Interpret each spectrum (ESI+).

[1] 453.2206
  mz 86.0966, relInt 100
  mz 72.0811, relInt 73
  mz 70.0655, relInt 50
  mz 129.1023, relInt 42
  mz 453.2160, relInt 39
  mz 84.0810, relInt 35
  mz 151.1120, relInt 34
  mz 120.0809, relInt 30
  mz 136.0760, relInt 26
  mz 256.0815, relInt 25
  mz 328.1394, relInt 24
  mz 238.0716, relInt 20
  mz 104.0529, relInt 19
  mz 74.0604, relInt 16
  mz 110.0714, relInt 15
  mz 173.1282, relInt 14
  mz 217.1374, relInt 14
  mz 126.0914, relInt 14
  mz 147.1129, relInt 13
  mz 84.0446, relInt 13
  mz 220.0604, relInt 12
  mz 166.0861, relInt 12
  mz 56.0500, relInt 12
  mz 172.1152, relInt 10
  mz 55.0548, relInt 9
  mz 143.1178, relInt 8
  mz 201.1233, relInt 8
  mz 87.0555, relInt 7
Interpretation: Best ion formula, uncertain: C22H33N2O8+. This scan alone may not settle the call. Eluted at 131 s.
Peak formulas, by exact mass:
  328.1394: C15H22NO7+
  256.0815: C11H14NO6+
  238.0716: C11H12NO5+
  220.0604: C11H10NO4+
  201.1233: C9H17N2O3+
  173.1282: C8H17N2O2+
  166.0861: C9H12NO2+
  151.1120: C10H15O+
  147.1129: C6H15N2O2+
  143.1178: C7H15N2O+
  136.0760: C8H10NO+
  129.1023: C6H13N2O+
  126.0914: C7H12NO+
  120.0809: C8H10N+
  87.0555: C3H7N2O+
  86.0966: C5H12N+
  84.0810: C5H10N+
  84.0446: C4H6NO+
  74.0604: C3H8NO+
  72.0811: C4H10N+
  70.0655: C4H8N+
  56.0500: C3H6N+
  55.0548: C4H7+

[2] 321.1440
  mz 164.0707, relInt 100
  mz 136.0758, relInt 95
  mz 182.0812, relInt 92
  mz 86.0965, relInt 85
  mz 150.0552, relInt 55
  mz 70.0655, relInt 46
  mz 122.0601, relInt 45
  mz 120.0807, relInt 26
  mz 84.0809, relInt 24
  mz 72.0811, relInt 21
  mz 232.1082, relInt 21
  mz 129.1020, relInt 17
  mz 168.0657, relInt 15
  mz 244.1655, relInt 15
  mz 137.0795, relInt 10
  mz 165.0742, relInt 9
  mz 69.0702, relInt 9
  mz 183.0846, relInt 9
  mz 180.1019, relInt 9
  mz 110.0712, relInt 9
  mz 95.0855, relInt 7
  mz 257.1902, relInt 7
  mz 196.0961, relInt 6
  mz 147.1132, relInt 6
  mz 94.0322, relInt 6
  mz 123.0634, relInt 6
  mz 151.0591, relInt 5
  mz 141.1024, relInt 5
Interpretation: Best ion formula, uncertain: C16H21N2O5+. The call may need more than this one scan. Eluted at 133 s.
Peak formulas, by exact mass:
  232.1082: C14H16O3+•
  196.0961: C10H14NO3+
  182.0812: C9H12NO3+
  180.1019: C10H14NO2+
  168.0657: C8H10NO3+
  164.0707: C9H10NO2+
  150.0552: C8H8NO2+
  147.1132: C6H15N2O2+
  141.1024: C7H13N2O+
  136.0758: C8H10NO+
  129.1020: C6H13N2O+
  122.0601: C7H8NO+
  120.0807: C8H10N+
  95.0855: C7H11+
  86.0965: C5H12N+
  84.0809: C5H10N+
  72.0811: C4H10N+
  70.0655: C4H8N+
  69.0702: C5H9+

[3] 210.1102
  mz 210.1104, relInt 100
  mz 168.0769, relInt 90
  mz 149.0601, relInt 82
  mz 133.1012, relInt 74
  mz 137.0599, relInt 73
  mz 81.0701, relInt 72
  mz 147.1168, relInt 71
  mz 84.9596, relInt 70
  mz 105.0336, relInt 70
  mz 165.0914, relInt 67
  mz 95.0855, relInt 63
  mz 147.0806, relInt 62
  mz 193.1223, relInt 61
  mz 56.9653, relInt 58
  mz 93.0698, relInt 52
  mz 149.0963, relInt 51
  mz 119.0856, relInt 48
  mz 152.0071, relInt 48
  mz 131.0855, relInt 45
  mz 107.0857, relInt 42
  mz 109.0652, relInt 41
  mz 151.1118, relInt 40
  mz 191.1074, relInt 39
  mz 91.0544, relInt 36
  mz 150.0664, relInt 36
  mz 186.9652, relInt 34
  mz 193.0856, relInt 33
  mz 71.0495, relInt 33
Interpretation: Best ion formula, uncertain: C9H17NNaO3+. This ion alone may not settle the call. Eluted at 130 s.

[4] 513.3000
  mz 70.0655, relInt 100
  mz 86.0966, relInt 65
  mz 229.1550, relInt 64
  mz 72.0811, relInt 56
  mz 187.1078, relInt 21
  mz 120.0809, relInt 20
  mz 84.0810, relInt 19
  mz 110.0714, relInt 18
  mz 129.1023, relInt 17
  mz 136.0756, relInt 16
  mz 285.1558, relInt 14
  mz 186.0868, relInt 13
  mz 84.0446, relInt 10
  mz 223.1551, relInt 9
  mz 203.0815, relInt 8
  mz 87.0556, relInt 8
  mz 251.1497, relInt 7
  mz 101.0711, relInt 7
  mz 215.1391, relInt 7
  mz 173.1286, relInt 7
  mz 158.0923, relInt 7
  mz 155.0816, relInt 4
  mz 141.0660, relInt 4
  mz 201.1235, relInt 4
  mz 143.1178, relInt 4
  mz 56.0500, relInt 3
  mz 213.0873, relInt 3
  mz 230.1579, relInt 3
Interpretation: Ion C23H41N6O7+, likely [M+H]+ of C23H40N6O7; structure open. This scan alone may not settle the call. Eluted at 133 s.
Peak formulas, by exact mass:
  285.1558: C12H21N4O4+
  229.1550: C11H21N2O3+
  215.1391: C10H19N2O3+
  203.0815: C11H11N2O2+
  187.1078: C8H15N2O3+
  186.0868: C7H12N3O3+
  173.1286: C8H17N2O2+
  158.0923: C6H12N3O2+
  155.0816: C7H11N2O2+
  136.0756: C8H10NO+
  129.1023: C6H13N2O+
  120.0809: C8H10N+
  110.0714: C5H8N3+
  101.0711: C4H9N2O+
  87.0556: C3H7N2O+
  86.0966: C5H12N+
  84.0810: C5H10N+
  84.0446: C4H6NO+
  72.0811: C4H10N+
  70.0655: C4H8N+
Candidates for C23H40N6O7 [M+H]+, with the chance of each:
  CCC(C)C(NC(=O)C1CCCN1C(=O)C(NC(=O)C(C)NC(=O)C(N)CC(N)=O)C(C)C)C(=O)O (in silico) (0.08)
  CC(C)CC(NC(=O)C1CCCN1C(=O)C(NC(=O)C(C)NC(=O)C(N)CC(N)=O)C(C)C)C(=O)O (in silico) (0.03)
  other (0.89)

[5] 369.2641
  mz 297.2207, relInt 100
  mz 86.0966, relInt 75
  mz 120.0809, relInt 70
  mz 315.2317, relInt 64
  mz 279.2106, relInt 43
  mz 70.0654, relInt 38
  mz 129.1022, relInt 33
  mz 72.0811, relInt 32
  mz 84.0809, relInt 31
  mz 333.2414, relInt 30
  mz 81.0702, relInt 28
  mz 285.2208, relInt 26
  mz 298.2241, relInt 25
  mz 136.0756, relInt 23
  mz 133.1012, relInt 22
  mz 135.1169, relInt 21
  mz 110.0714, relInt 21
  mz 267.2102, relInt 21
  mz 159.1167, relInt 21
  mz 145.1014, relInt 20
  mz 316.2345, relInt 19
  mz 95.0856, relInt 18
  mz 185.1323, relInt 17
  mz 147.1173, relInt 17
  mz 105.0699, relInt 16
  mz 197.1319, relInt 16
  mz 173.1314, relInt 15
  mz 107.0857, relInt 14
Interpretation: Mass differences fit 2 H2O to 333.2414, 3 H2O to 315.2317. Low-mass fragments fit 159.1167 C12H15+, 147.1173 C11H15+, 145.1014 C11H13+, 135.1169 C10H15+, 133.1012 C10H13+, 120.0809 C8H10N+, 107.0857 C8H11+, 105.0699 C8H9+, 95.0856 C7H11+, 86.0966 C5H12N+, 84.0809 C5H10N+, 81.0702 C6H9+, 72.0811 C4H10N+, 70.0654 C4H8N+. Commonly read as 120.0809 (phenylalanine immonium), 86.0966 (leucine or isoleucine immonium), 84.0809 (lysine or pipecolate immonium), though other structures fit. Ranked ion formulas (unconfirmed): C22H33N4O+ (score 0.14, explains 91%). Eluted at 131 s.

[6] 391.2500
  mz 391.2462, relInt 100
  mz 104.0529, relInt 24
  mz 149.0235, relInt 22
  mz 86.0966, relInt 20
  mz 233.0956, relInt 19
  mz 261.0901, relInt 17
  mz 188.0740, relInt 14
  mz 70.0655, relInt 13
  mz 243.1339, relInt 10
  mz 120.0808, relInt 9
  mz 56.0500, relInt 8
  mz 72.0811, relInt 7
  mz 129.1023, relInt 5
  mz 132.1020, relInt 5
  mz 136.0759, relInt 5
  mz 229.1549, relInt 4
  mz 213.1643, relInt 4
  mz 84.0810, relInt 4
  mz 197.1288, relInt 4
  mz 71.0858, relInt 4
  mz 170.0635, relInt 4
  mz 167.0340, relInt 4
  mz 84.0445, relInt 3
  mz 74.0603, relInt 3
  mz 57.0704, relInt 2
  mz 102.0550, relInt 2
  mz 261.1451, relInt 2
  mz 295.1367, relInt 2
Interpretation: Low-mass fragments fit 120.0808 C8H10N+, 102.0550 C4H8NO2+, 86.0966 C5H12N+, 84.0810 C5H10N+, 84.0445 C4H6NO+, 74.0603 C3H8NO+, 72.0811 C4H10N+, 71.0858 C5H11+, 70.0655 C4H8N+, 57.0704 C4H9+, 56.0500 C3H6N+. Commonly read as 120.0808 (phenylalanine immonium), 86.0966 (leucine or isoleucine immonium), 84.0810 (lysine or pipecolate immonium), though other structures fit. Eluted at 131 s.

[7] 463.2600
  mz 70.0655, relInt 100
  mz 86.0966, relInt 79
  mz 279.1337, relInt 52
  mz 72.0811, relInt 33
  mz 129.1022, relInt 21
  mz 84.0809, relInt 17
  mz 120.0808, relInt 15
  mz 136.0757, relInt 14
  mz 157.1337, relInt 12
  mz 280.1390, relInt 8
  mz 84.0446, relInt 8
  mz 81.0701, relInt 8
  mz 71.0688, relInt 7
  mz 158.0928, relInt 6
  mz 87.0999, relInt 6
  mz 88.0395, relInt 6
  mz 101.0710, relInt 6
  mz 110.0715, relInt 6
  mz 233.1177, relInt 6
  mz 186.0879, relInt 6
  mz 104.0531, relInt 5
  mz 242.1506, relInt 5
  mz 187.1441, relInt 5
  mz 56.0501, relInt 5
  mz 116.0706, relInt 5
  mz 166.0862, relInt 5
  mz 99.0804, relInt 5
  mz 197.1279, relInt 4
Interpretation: Low-mass fragments fit 120.0808 C8H10N+, 116.0706 C5H10NO2+, 101.0710 C4H9N2O+, 88.0395 C3H6NO2+, 86.0966 C5H12N+, 84.0809 C5H10N+, 84.0446 C4H6NO+, 81.0701 C6H9+, 72.0811 C4H10N+, 70.0655 C4H8N+, 56.0501 C3H6N+. Commonly read as 120.0808 (phenylalanine immonium), 86.0966 (leucine or isoleucine immonium), 84.0809 (lysine or pipecolate immonium), though other structures fit. Ranked ion formulas (unconfirmed): C28H35N2O4+ (score 0.23, explains 90%). Eluted at 132 s.

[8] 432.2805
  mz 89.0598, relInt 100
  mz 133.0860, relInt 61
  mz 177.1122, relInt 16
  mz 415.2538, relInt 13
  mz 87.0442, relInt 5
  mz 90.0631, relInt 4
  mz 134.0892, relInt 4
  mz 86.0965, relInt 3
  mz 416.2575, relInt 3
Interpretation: [M+NH4]+ of C18H38O10, probably Nonaethylene glycol, OCCOCCOCCOCCOCCOCCOCCOCCOCCO. Eluted at 129 s.
Peak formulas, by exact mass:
  415.2538: C18H39O10+
  177.1122: C8H17O4+
  133.0860: C6H13O3+
  89.0598: C4H9O2+
  87.0442: C4H7O2+
Candidates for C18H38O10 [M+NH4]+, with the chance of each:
  Nonaethylene glycol, OCCOCCOCCOCCOCCOCCOCCOCCOCCO (0.88)
  other (0.12)

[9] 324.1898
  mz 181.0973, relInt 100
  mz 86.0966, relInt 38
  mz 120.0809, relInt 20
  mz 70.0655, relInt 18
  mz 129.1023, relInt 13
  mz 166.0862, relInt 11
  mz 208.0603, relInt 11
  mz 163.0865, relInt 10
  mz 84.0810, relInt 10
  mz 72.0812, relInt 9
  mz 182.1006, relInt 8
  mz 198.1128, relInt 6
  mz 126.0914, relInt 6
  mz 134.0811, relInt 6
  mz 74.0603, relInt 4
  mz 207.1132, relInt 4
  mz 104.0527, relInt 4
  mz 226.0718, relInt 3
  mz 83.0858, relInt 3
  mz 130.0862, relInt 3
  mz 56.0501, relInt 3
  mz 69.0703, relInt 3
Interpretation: Best ion formula, uncertain: C14H27N3NaO4+. This scan alone may not settle the call. Eluted at 130 s.
Peak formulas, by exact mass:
  198.1128: C10H16NO3+
  181.0973: C9H13N2O2+
  166.0862: C9H12NO2+
  163.0865: C9H11N2O+
  134.0811: C5H12NO3+
  129.1023: C6H13N2O+
  126.0914: C7H12NO+
  120.0809: C8H10N+
  86.0966: C5H12N+
  84.0810: C5H10N+
  74.0603: C3H8NO+
  72.0812: C4H10N+
  70.0655: C4H8N+

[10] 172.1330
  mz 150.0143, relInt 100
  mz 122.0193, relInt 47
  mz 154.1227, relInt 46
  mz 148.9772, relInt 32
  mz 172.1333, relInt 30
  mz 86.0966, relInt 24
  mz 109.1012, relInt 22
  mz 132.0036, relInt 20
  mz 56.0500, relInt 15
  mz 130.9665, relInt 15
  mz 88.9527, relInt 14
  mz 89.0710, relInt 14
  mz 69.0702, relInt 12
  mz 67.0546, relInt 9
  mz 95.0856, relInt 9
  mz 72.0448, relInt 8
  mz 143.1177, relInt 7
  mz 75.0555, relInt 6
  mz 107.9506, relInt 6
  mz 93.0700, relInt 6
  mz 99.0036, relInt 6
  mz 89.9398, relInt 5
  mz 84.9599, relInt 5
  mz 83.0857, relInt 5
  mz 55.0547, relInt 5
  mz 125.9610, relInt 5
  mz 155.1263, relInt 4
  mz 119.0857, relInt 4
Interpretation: Ion C9H18NO2+, likely [M+H]+ of C9H17NO2; structure open. Much of the strong signal is not assigned to this ion. Eluted at 132 s.

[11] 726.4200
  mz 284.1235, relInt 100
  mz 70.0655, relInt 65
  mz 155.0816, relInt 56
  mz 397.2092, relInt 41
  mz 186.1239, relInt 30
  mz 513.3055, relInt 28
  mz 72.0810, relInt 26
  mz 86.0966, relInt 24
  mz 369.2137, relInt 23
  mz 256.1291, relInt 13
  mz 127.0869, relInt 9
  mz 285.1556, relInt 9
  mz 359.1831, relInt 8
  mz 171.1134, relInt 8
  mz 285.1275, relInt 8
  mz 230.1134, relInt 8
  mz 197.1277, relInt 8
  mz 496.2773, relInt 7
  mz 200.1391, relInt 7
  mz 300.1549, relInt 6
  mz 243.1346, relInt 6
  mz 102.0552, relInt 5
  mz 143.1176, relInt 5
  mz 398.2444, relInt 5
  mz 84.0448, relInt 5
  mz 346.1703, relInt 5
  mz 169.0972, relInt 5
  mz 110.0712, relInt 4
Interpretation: Low-mass fragments fit 102.0552 C4H8NO2+, 86.0966 C5H12N+, 72.0810 C4H10N+, 70.0655 C4H8N+. Commonly read as 86.0966 (leucine or isoleucine immonium), 70.0655 (proline immonium), though other structures fit. Eluted at 133 s.

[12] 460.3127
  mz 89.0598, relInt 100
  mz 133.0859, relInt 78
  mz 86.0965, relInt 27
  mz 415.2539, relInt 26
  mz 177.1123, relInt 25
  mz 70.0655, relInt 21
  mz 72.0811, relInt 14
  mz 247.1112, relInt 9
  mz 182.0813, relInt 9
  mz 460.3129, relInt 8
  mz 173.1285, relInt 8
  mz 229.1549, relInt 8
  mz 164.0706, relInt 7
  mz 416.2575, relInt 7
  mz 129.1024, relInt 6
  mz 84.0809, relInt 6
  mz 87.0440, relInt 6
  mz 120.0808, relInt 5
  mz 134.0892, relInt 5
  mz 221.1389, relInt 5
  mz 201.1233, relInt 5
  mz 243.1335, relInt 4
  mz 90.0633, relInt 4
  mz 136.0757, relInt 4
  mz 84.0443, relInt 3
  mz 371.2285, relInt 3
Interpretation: Best ion formula, uncertain: C20H46NO10+. Eluted at 129 s.
Peak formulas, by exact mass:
  460.3129: C20H46NO10+ precursor
  415.2539: C18H39O10+
  221.1389: C10H21O5+
  182.0813: C9H12NO3+
  177.1123: C8H17O4+
  164.0706: C9H10NO2+
  133.0859: C6H13O3+
  89.0598: C4H9O2+
  87.0440: C4H7O2+

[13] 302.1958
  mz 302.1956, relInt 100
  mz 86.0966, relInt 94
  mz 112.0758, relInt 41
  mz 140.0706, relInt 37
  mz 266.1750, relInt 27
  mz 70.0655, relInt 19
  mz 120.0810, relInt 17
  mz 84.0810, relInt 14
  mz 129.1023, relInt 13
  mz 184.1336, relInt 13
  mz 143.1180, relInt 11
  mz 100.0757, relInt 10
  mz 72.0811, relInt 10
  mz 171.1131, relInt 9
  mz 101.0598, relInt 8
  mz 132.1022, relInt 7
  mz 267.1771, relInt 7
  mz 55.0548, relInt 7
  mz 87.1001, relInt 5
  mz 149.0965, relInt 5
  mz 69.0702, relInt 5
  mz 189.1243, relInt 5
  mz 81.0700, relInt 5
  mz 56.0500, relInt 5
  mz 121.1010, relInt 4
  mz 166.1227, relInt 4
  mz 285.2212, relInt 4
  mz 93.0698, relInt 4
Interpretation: Ion C15H28NO5+, likely [M+H]+ of C15H27NO5; structure open. This scan alone may not settle the call. Eluted at 130 s.
Peak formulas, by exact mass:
  302.1956: C15H28NO5+ precursor
  266.1750: C15H24NO3+
  184.1336: C10H18NO2+
  166.1227: C10H16NO+
  149.0965: C10H13O+
  140.0706: C7H10NO2+
  132.1022: C6H14NO2+
  121.1010: C9H13+
  120.0810: C8H10N+
  112.0758: C6H10NO+
  101.0598: C5H9O2+
  100.0757: C5H10NO+
  93.0698: C7H9+
  86.0966: C5H12N+
  84.0810: C5H10N+
  81.0700: C6H9+
  72.0811: C4H10N+
  70.0655: C4H8N+
  69.0702: C5H9+
  56.0500: C3H6N+
  55.0548: C4H7+

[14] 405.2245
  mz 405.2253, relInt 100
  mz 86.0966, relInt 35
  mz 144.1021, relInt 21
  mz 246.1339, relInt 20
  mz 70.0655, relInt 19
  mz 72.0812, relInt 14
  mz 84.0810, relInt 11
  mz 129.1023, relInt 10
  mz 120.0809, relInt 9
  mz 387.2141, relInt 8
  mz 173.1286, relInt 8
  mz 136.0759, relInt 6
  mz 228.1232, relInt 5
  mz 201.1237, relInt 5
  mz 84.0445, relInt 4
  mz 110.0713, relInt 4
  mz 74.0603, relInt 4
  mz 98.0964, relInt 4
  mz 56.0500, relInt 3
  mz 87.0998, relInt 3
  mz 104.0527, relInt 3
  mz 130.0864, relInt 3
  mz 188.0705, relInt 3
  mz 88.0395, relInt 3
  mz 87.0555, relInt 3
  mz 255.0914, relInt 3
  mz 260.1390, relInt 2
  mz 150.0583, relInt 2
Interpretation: Ion C18H33N2O8+, likely [M+H]+ of C18H32N2O8; structure open. This scan alone may not settle the call. Eluted at 134 s.
Peak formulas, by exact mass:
  405.2253: C18H33N2O8+ precursor
  387.2141: C18H31N2O7+
  246.1339: C11H20NO5+
  228.1232: C11H18NO4+
  201.1237: C9H17N2O3+
  188.0705: C11H10NO2+
  173.1286: C8H17N2O2+
  144.1021: C7H14NO2+
  136.0759: C8H10NO+
  130.0864: C6H12NO2+
  129.1023: C6H13N2O+
  120.0809: C8H10N+
  98.0964: C6H12N+
  88.0395: C3H6NO2+
  87.0555: C3H7N2O+
  86.0966: C5H12N+
  84.0810: C5H10N+
  84.0445: C4H6NO+
  74.0603: C3H8NO+
  72.0812: C4H10N+
  70.0655: C4H8N+
  56.0500: C3H6N+

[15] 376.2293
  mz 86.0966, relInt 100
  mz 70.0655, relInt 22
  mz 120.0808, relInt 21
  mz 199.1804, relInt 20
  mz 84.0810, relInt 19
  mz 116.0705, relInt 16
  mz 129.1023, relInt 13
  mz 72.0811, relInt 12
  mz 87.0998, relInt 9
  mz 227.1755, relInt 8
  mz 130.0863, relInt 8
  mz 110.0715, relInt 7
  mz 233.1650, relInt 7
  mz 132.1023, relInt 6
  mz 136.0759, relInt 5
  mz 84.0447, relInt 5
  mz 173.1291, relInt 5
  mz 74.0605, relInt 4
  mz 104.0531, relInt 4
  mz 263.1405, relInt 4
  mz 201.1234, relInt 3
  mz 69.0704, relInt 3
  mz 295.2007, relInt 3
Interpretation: Tentatively Leu-Ile-Met, CCC(C)C(NC(=O)C(N)CC(C)C)C(=O)NC(CCSC)C(=O)O or a related isomer (C17H33N3O4S, [M+H]+). Eluted at 133 s.
Peak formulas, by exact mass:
  233.1650: C14H21N2O+
  227.1755: C12H23N2O2+
  199.1804: C11H23N2O+
  173.1291: C8H17N2O2+
  136.0759: C8H10NO+
  132.1023: C6H14NO2+
  130.0863: C6H12NO2+
  129.1023: C6H13N2O+
  120.0808: C8H10N+
  116.0705: C5H10NO2+
  110.0715: C5H8N3+
  86.0966: C5H12N+
  84.0810: C5H10N+
  84.0447: C4H6NO+
  72.0811: C4H10N+
  70.0655: C4H8N+

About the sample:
Organism or sample type: Rattus norvegicus
Instrument: Q Exactive
Study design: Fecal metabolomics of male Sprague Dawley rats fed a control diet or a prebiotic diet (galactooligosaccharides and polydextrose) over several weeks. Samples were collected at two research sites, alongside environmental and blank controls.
Material: feces
Data set: ONR RatStudy
MassIVE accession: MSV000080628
